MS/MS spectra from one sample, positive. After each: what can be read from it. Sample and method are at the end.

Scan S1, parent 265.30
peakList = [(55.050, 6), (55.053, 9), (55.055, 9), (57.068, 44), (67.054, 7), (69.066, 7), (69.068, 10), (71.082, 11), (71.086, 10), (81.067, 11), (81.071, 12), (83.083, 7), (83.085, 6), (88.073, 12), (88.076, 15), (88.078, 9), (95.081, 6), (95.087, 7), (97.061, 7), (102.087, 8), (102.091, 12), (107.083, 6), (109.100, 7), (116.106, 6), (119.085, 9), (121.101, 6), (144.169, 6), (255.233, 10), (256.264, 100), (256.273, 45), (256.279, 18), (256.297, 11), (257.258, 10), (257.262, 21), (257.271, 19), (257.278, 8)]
Fragments with one fitting formula: 55.055 C4H7+. No formula scored well. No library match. Eluted at 27.5 min.

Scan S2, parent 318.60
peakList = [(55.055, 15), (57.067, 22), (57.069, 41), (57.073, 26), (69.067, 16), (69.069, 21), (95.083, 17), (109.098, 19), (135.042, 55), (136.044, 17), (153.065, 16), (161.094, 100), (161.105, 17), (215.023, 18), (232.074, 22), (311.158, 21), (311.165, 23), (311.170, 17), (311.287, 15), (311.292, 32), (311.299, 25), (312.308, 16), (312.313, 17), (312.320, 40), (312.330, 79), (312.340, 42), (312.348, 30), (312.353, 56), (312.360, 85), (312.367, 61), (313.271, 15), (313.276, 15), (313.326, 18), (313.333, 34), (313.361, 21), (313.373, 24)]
Fragments with one fitting formula: 55.055 C4H7+. No formula scored well. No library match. Eluted at 27.5 min.

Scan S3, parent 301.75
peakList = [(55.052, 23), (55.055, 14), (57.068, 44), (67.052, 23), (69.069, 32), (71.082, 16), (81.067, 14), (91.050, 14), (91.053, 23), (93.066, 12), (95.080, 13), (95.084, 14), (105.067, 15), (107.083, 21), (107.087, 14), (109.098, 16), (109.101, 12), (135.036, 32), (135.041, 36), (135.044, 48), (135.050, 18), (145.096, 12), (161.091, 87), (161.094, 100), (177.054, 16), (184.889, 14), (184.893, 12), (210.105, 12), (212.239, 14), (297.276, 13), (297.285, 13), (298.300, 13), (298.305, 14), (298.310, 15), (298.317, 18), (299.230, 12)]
Fragments with one fitting formula: 55.055 C4H7+. No formula scored well. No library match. Eluted at 27.5 min.

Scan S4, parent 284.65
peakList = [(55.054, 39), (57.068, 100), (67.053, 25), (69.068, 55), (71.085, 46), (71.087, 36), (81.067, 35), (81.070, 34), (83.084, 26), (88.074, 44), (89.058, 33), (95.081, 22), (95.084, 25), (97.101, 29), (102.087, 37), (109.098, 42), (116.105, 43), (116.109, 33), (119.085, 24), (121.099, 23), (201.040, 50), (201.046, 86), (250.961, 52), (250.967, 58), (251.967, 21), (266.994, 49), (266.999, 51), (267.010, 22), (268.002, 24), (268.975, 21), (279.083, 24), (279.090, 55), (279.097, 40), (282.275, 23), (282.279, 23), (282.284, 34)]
Fragments with one fitting formula: 81.070 C6H9+. No formula scored well. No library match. Eluted at 27.5 min.

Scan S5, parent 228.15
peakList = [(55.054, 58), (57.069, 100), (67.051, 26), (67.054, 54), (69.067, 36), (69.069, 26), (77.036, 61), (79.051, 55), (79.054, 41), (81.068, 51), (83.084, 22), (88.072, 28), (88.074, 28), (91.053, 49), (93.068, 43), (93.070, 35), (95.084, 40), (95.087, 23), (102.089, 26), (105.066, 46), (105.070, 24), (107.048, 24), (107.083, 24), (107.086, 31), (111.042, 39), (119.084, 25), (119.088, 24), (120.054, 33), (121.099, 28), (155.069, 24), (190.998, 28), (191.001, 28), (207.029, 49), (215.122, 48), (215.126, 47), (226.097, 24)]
Fragments with one fitting formula: 107.086 C8H11+, 105.070 C8H9+, 93.070 C7H9+, 67.054 C5H7+. No formula scored well. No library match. Eluted at 27.5 min.

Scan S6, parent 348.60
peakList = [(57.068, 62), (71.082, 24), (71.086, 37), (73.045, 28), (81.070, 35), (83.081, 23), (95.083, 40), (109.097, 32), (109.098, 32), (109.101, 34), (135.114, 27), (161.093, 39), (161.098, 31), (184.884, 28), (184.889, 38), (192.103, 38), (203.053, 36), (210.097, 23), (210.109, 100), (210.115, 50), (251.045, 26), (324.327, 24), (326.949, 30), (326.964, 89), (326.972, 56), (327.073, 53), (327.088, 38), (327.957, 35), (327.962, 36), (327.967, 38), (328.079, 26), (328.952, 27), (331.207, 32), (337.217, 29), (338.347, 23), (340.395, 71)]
Fragments with one fitting formula: 109.101 C8H13+, 81.070 C6H9+, 71.086 C5H11+. No formula scored well. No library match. Eluted at 27.5 min.

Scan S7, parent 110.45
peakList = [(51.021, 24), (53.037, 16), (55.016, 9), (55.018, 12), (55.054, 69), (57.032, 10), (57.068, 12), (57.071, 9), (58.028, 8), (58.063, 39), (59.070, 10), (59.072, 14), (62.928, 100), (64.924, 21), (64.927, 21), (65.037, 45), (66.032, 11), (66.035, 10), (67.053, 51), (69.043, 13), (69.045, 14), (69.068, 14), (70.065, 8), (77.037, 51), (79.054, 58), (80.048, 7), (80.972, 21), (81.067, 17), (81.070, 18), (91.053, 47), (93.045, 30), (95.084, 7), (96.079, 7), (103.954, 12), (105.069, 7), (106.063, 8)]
No formula scored well. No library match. Eluted at 27.5 min.

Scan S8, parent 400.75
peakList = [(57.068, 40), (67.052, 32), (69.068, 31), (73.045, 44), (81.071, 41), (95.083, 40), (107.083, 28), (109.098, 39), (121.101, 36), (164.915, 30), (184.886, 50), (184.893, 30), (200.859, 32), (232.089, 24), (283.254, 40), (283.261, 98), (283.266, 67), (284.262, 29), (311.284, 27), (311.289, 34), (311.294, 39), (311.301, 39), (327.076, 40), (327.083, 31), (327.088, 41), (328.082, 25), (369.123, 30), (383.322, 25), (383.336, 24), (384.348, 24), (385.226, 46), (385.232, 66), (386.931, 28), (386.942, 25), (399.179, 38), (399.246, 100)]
No formula scored well. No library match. Eluted at 27.5 min.

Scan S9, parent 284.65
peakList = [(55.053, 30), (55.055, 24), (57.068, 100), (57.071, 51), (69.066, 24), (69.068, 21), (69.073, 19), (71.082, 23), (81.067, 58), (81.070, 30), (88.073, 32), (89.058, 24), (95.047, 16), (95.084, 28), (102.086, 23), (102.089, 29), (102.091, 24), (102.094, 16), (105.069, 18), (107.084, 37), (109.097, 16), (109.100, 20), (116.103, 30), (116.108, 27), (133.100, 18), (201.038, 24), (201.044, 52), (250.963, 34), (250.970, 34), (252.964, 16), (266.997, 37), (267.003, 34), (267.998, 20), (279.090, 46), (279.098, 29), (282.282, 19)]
Fragments with one fitting formula: 81.070 C6H9+, 55.055 C4H7+. No formula scored well. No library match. Eluted at 27.5 min.

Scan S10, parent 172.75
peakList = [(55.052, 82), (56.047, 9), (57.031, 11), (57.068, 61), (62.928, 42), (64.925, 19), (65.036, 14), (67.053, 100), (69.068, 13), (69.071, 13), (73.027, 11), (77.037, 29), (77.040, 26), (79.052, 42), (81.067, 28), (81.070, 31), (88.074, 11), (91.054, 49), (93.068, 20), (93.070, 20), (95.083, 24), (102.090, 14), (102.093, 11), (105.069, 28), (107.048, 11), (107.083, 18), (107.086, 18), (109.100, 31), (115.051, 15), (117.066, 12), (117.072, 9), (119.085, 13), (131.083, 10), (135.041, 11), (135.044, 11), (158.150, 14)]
No formula scored well. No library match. Eluted at 27.5 min.

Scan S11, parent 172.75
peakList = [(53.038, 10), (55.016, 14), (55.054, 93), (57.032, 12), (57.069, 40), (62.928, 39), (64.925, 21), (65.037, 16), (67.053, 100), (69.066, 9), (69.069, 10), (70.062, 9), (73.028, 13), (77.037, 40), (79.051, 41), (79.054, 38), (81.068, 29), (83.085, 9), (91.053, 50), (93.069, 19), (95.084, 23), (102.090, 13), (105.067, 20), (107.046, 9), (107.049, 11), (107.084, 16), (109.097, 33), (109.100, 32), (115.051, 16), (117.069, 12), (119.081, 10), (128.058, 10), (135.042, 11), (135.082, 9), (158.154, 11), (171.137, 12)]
No formula scored well. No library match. Eluted at 27.5 min.

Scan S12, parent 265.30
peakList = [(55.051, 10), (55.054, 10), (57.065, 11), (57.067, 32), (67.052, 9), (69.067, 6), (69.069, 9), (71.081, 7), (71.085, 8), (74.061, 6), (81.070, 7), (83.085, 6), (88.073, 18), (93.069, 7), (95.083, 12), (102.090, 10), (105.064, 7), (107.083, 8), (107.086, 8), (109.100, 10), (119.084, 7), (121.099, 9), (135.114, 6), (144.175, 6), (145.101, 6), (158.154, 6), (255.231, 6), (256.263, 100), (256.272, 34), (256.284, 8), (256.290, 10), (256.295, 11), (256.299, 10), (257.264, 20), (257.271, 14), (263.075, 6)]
No formula scored well. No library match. Eluted at 27.5 min.

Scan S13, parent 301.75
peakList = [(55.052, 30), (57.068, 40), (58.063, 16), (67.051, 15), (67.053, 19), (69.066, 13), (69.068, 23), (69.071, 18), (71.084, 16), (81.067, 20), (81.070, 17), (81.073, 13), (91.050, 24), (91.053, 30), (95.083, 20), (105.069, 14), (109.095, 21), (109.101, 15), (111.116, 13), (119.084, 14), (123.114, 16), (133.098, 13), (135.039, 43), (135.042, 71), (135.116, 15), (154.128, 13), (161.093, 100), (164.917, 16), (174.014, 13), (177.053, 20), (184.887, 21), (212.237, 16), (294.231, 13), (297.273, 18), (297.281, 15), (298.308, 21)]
Fragments with one fitting formula: 81.070 C6H9+. No formula scored well. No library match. Eluted at 27.5 min.

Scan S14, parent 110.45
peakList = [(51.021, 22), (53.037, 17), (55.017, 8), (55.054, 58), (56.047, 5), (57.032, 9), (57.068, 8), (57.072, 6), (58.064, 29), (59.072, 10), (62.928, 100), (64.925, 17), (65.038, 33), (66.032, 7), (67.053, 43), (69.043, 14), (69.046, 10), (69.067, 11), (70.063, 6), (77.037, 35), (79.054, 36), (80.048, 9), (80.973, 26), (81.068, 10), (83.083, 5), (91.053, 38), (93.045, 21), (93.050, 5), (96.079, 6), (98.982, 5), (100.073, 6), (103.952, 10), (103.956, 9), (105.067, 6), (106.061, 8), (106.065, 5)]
No formula scored well. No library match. Eluted at 27.5 min.

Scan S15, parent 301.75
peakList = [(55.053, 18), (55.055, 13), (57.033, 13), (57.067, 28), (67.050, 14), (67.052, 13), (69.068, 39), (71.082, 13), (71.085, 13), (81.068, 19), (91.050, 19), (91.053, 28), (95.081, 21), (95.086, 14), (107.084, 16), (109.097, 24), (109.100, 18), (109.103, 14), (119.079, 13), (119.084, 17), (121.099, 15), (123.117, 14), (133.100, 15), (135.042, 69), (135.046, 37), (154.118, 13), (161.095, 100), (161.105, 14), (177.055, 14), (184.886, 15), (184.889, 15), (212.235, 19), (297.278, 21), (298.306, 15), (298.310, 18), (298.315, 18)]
Fragments with one fitting formula: 95.086 C7H11+, 57.033 C3H5O+, 55.055 C4H7+. No formula scored well. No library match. Eluted at 27.5 min.

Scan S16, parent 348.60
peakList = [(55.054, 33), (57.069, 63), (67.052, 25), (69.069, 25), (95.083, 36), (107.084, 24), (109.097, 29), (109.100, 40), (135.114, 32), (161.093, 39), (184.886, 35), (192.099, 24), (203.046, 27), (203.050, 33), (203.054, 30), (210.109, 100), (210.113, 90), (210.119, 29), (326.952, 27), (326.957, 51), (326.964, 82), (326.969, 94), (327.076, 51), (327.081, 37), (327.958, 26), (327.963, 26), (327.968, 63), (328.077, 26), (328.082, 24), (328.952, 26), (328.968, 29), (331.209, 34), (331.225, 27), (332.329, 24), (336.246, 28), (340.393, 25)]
Fragments with one fitting formula: 69.069 C5H9+, 57.069 C4H9+. No formula scored well. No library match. Eluted at 27.5 min.

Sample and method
Species named by the depositors: Water
Sample: method: pre-defined method, reversed-phase LC-HRMS; material: drinking water passive sampler extract
